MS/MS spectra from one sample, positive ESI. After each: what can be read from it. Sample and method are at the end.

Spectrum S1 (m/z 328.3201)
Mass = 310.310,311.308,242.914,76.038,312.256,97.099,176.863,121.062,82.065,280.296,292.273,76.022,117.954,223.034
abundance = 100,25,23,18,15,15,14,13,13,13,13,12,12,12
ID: Composition C20H42NO2+; not identified further. Some main peaks are unassigned, so the spectrum may be mixed. Elutes at 7.8 min.

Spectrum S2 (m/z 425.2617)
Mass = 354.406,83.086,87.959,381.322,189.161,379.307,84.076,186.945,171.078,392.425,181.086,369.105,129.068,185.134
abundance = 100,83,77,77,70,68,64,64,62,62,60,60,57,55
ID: Fragments with one fitting formula: 83.086 C6H11+. Elutes at 9.0 min.

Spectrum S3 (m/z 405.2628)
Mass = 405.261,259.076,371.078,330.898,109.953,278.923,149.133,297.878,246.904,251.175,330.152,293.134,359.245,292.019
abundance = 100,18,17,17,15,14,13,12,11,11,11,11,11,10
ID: Tentative composition C24H37O5+. Some main peaks are unassigned, so the spectrum may be mixed. Elutes at 7.8 min.

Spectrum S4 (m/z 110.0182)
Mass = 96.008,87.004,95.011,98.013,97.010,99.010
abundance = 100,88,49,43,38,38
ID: Reads as magnesium adduct ion (MgC2H7O2Na+). Elutes at 7.4 min.

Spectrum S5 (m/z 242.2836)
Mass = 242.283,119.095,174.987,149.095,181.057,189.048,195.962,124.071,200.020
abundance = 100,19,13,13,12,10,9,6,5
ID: Tentative composition C16H36N+. Elutes at 8.2 min.

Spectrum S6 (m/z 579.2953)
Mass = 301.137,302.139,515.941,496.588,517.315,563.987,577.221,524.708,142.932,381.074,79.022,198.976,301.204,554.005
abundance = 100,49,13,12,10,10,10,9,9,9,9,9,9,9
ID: Tentative composition C32H44NaO8+. This scan alone may not settle the call. Some main peaks are unassigned, so the spectrum may be mixed. Elutes at 8.2 min.

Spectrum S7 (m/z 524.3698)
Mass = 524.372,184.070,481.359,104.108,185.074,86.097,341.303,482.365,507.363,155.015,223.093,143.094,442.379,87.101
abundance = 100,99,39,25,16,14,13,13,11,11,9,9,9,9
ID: Composition C26H55NO7P+; not identified further. Elutes at 8.5 min.

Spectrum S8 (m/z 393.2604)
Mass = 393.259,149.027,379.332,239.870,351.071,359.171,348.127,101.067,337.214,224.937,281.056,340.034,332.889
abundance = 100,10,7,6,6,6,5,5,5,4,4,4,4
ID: Tentative composition C23H37O5+. This scan alone may not settle the call. Elutes at 7.5 min.

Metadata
MS platform: maXis
Sample: run type: pooled QC
Title: CalTech murine model autism study
Tags: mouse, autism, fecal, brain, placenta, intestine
